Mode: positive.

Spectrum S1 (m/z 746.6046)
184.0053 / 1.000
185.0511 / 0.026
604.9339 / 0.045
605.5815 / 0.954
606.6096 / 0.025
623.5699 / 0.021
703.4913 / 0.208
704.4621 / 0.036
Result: Neutral losses: C2H8NO4P to 605.5815. Tentative formulas, best first: C42H85NO7P+ (score 0.42, explains 59%). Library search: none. Observed at 4836 s.

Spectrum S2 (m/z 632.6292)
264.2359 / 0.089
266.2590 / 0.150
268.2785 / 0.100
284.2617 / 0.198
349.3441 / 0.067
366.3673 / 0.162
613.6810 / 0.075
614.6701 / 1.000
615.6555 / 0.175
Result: Composition C42H82NO2+; not identified further. A better scan would help confirm this. Observed at 3527 s.

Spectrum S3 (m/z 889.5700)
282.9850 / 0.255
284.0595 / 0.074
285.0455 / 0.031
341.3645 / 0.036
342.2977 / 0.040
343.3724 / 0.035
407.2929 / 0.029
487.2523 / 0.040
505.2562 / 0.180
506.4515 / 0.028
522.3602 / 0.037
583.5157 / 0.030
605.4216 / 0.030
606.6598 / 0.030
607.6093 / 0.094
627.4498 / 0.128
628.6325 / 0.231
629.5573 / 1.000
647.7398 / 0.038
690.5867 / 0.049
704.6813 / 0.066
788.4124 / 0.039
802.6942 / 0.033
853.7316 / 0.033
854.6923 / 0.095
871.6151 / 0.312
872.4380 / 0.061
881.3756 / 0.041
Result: Tentatively the lipid PI 38:4 (C47H83O13P, [M+H]+). What was isolated is the M+2 isotope of that ion. Estimated probability 0.52. Observed at 1975 s.

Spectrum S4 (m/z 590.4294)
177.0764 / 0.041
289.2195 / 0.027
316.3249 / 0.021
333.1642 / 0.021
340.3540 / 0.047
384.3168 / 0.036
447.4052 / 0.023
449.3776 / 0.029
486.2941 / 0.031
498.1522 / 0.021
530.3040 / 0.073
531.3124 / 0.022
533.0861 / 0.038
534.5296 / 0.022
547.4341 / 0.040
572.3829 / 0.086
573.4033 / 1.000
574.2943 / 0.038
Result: Neutral losses: NH3 to 573.4033. Tentative formulas, best first: C30H60N3O8+ (score 0.35, explains 54%). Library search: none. Observed at 5073 s.

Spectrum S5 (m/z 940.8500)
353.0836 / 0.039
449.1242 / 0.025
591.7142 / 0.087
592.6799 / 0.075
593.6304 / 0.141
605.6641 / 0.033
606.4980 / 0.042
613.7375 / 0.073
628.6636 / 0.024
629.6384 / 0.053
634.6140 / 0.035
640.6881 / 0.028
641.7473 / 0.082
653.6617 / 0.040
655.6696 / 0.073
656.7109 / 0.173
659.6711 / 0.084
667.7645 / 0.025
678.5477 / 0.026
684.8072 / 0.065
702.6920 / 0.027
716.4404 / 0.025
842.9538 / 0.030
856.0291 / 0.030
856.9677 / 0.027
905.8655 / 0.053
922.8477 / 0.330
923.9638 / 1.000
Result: Ion formula probably C57H114NO8+. Much of the strong signal is not assigned to this ion. Observed at 4250 s.

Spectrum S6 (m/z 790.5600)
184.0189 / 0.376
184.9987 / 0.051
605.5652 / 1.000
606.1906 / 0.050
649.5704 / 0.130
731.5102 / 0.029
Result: Ion formula probably C46H81NO7P+. Estimated probability 0.51. Observed at 3545 s.
Fragment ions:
184.9987 = C7H6O4P+

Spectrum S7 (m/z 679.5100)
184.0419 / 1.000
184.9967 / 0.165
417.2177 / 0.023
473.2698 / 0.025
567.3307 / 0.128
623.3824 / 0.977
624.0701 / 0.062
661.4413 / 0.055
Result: Ion formula probably C36H73NO8P+. What was isolated is the M+1 isotope of that ion. Estimated probability 0.51. Observed at 1981 s.

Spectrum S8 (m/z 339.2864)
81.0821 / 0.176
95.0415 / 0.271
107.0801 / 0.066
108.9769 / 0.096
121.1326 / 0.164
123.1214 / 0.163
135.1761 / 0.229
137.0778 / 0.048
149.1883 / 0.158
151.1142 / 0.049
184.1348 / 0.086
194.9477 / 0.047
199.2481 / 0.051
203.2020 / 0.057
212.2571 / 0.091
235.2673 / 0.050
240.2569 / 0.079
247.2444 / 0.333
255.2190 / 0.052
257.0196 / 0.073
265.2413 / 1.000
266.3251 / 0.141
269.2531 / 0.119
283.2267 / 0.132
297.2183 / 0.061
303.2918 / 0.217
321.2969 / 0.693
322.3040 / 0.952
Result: Ion formula probably C21H39O3+. A better scan would help confirm this. Much of the strong signal is not assigned to this ion. Observed at 4787 s.

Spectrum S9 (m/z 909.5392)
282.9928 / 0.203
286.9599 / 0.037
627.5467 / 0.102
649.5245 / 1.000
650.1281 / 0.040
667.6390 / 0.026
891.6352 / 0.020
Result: Tentatively the lipid PI 40:7 (C49H81O13P, [M+H]+). Estimated probability 0.63. Observed at 4793 s.

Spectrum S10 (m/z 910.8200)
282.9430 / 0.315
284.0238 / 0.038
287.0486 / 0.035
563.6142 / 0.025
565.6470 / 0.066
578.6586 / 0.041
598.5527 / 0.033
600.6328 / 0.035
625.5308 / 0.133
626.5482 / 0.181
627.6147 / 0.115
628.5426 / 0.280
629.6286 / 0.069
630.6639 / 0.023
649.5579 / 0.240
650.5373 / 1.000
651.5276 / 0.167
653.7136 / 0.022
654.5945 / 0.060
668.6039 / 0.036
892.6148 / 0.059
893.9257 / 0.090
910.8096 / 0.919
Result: Ion formula probably C57H109NNaO5+. Another ion of the same compound would help confirm this. Observed at 4260 s.

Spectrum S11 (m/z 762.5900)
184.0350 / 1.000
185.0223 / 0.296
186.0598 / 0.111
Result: Tentatively the lipid PC 34:0 (C42H84NO8P, [M+H]+). A better scan would help confirm this. Estimated probability 0.68. Observed at 2612 s.
Fragment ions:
184.0350 = C4H11NO5P+

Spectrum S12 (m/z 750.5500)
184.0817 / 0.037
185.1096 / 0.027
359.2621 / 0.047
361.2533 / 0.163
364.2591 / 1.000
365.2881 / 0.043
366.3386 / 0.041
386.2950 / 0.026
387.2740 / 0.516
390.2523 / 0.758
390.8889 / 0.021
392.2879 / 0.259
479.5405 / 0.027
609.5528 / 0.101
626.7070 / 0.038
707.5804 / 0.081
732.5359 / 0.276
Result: Neutral losses: H2O to 732.5359. Tentative formulas, best first: C43H76NO9+ (score 0.71, explains 86%). If right, neutral C43H75NO9, [M+H]+. Under C43H76NO9+: fragments: 732.5359 C43H74NO8+, 609.5528 C42H73O2+, 387.2740 C21H39O6+, 366.3386 C23H44NO2+, 365.2881 C19H41O6+, 364.2591 C25H34NO+. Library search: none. Observed at 4602 s.

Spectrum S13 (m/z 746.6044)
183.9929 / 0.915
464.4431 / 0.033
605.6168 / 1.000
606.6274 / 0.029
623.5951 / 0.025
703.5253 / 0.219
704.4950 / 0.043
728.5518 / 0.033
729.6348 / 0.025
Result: Tentative formulas, best first: C42H85NO7P+ (score 0.29, explains 63%). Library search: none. Observed at 4900 s.

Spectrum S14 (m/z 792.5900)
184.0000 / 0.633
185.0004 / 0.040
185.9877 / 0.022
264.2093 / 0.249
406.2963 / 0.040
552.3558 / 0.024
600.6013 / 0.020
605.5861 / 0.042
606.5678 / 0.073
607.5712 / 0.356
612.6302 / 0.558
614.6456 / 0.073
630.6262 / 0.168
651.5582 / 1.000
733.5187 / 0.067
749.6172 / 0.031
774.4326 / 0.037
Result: Ion formula probably C46H83NO7P+. A better scan would help confirm this. Estimated probability 0.72. Observed at 3277 s.
Fragment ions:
733.5187 = C43H74O7P+ (loss of C3H9N)
607.5712 = C43H75O+
605.5861 = C40H77O3+

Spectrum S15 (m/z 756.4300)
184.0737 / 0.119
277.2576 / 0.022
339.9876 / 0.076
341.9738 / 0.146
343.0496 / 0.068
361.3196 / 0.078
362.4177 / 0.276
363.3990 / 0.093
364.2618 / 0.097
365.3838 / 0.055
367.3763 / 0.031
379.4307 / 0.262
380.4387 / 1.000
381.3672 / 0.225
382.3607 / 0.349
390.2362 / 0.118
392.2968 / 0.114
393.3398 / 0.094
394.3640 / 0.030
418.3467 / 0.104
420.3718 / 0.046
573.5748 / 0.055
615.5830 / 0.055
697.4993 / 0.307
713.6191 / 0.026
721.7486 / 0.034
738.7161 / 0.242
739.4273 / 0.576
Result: Tentative formulas, best first: C35H66NO16+ (score 0.11, explains 79%). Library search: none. Observed at 3464 s.

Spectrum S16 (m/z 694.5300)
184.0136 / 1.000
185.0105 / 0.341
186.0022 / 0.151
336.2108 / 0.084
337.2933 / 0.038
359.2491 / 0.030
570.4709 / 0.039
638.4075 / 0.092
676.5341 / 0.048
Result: Tentative formulas, best first: C37H77NO8P+ (score 0.14, explains 85%). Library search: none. Observed at 2084 s.

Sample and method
Source: Homo sapiens
Instrument: LTQ Orbitrap Velos
Preparation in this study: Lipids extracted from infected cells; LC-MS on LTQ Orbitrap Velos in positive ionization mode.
Treatment: icSARS-CoV delta ORF6 mutant infection
Dose: MOI 5
Material: cells
Method: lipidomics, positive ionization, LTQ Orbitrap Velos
Strain: 2B4
Time: 36 h post-infection
Dataset: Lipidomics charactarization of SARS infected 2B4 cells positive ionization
Keywords: proteomics
